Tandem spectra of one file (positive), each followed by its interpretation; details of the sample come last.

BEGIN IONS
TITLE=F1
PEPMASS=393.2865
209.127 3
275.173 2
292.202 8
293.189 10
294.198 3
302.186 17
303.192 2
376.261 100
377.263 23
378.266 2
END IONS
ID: [M+NH4]+ of C21H33N3O3; best candidate, uncertain: CC(C)(C)C(=O)Nc1cc(NC(=O)C(C)(C)C)cc(NC(=O)C(C)(C)C)c1. tR 5.5 min.
Peaks: 292.202 C16H26N3O2+; 293.189 C16H25N2O3+; 376.261 C21H34N3O3+ loss of NH3
Structure candidates for C21H33N3O3 [M+NH4]+, most likely first: CC(C)(C)C(=O)Nc1cc(NC(=O)C(C)(C)C)cc(NC(=O)C(C)(C)C)c1: 0.67; N-[3,5-bis(2-methylbutanoylamino)phenyl]-2-methylbutanamide, CCC(C)C(=O)Nc1cc(NC(=O)C(C)CC)cc(NC(=O)C(C)CC)c1: 0.05; something else: 0.28

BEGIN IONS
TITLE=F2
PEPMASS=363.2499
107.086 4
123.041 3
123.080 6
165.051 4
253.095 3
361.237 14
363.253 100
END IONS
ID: Tentative composition C20H36NaO4+. A better scan would help confirm this. tR 5.6 min.

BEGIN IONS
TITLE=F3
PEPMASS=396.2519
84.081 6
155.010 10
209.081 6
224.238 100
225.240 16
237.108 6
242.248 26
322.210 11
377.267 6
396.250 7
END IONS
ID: Likely formula C18H38NO6P ([M+H]+, ion C18H39NO6P+). tR 5.6 min.
Peaks: 84.081 C5H10N+; 155.010 C3H8O5P+; 224.238 C15H30N+; 242.248 C15H32NO+; 396.250 C18H39NO6P+ precursor

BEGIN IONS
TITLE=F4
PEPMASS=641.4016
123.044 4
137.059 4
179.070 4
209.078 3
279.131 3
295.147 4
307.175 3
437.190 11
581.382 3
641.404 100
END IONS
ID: Tentative composition C36H58NaO8+. A better scan would help confirm this. tR 5.8 min.
Peaks: 209.078 C9H14NaO4+; 307.175 C14H27O7+; 581.382 C34H54NaO6+ loss of C2H4O2; 641.404 C36H58NaO8+ precursor

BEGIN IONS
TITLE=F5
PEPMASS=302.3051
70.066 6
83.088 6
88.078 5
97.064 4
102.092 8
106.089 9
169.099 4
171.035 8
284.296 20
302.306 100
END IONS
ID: Likely formula C18H39NO2 ([M+H]+, ion C18H40NO2+). tR 5.8 min.

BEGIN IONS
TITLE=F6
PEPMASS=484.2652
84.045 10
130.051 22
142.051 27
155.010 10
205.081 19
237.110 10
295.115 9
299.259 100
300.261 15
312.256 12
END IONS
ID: Tentatively the lipid LPS 15:0 (C21H42NO9P, [M+H]+). tR 5.9 min.
Peaks: 84.045 C4H6NO+; 130.051 C5H8NO3+; 142.051 C6H8NO3+; 155.010 C3H8O5P+; 299.259 C18H35O3+; 312.256 C18H34NO3+

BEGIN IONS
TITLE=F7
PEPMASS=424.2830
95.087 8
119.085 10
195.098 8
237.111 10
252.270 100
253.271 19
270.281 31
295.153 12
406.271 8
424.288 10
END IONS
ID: Tentatively the lipid LPE O-15:1 (C20H42NO6P, [M+H]+). tR 6.2 min.
Peaks: 95.087 C7H11+; 119.085 C9H11+; 252.270 C17H34N+; 270.281 C17H36NO+; 406.271 C20H41NO5P+ loss of H2O; 424.288 C20H43NO6P+ precursor

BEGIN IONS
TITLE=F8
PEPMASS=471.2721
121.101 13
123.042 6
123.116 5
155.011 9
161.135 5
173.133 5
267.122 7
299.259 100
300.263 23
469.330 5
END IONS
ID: Likely the lipid LPG 15:0 (C21H43O9P, [M+H]+). tR 6.2 min.
Peaks: 121.101 C9H13+; 123.116 C9H15+; 155.011 C3H8O5P+; 173.133 C13H17+; 299.259 C18H35O3+

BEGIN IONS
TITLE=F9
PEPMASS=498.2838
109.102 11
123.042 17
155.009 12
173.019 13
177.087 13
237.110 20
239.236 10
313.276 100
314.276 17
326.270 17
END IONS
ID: Tentatively the lipid LPS 16:0 (C22H44NO9P, [M+H]+). tR 6.3 min.
Peaks: 109.102 C8H13+; 239.236 C16H31O+; 313.276 C19H37O3+; 326.270 C19H36NO3+

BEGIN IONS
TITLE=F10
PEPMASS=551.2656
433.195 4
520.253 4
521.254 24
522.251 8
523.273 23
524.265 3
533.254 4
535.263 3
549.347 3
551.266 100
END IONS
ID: Tentative composition C30H40NaO8+. A better scan would help confirm this. tR 6.7 min.
Peaks: 433.195 C25H30NaO5+; 521.254 C29H38NaO7+ loss of CH2O; 523.273 C29H40NaO7+ loss of CO; 533.254 C30H38NaO7+ loss of H2O; 551.266 C30H40NaO8+ precursor

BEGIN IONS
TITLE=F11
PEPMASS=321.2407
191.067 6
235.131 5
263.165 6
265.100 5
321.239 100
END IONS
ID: Tentative composition C18H34NaO3+. A better scan would help confirm this. tR 7.2 min.

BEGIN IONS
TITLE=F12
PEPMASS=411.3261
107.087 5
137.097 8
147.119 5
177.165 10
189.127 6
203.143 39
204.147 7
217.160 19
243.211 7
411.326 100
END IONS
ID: Likely formula C28H42O2 ([M+H]+, ion C28H43O2+). tR 7.4 min.
Peaks: 107.087 C8H11+; 137.097 C9H13O+; 147.119 C11H15+; 177.165 C13H21+; 189.127 C13H17O+; 203.143 C14H19O+; 217.160 C15H21O+; 243.211 C18H27+; 411.326 C28H43O2+ precursor
Structure candidates for C28H42O2 [M+H]+, most likely first: CC1C(O)CCC2(C)C1CCC1(C)C2CC=C2C3=C(CCC(C)(C)C3=O)CCC21C (in silico): 0.09; CC1C(O)CCC2(C)C1CCC1(C)C2CC=C2C3=C(CCC(C)(C)C3)C(=O)CC21C (in silico): 0.03; something else: 0.88

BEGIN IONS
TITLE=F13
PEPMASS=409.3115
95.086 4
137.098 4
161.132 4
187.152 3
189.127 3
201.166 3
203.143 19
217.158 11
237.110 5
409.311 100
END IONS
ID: Likely formula C28H40O2 ([M+H]+, ion C28H41O2+). A better scan would help confirm this. tR 7.6 min.
Peaks: 95.086 C7H11+; 137.098 C9H13O+; 161.132 C12H17+; 189.127 C13H17O+; 201.166 C15H21+; 203.143 C14H19O+; 217.158 C15H21O+; 409.311 C28H41O2+ precursor
Structure candidates for C28H40O2 [M+H]+, most likely first: CC1CC(=O)CC2(C)C1CCC1(C)C2CC=C2C3=C(CCC(C)(C)C3=O)CCC21C: 0.16; CC1(C)CC(=O)C2=C(C1)C1=CCC3C(C)(CCC4C(C)(C)C(=O)CCC43C)C1CC2: 0.09; something else: 0.75

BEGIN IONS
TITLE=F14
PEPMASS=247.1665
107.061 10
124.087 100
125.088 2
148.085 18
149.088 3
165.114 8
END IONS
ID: Tentative composition C12H19N6+. tR 9.2 min.
Peaks: 107.061 C6H7N2+; 124.087 C6H10N3+; 165.114 C8H13N4+ loss of C4H6N2

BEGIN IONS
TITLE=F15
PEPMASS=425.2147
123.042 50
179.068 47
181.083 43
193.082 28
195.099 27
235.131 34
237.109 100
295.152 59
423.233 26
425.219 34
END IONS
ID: Likely formula C20H34O8 ([M+Na]+, ion C20H34NaO8+). tR 9.5 min.
Peaks: 179.068 C8H12NaO3+; 181.083 C8H14NaO3+; 193.082 C9H14NaO3+; 195.099 C9H16NaO3+; 237.109 C11H18NaO4+; 425.219 C20H34NaO8+ precursor

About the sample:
Species: Rhinoceros unicornis
Acquired on: maXis
Study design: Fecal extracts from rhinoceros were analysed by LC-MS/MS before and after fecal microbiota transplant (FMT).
Material: feces
Method: maXis C18 UHPLC positive
Extract: methanol
Title: SD Zoo - Rhino FMT - Maxis
Tags: Rhino, fecal
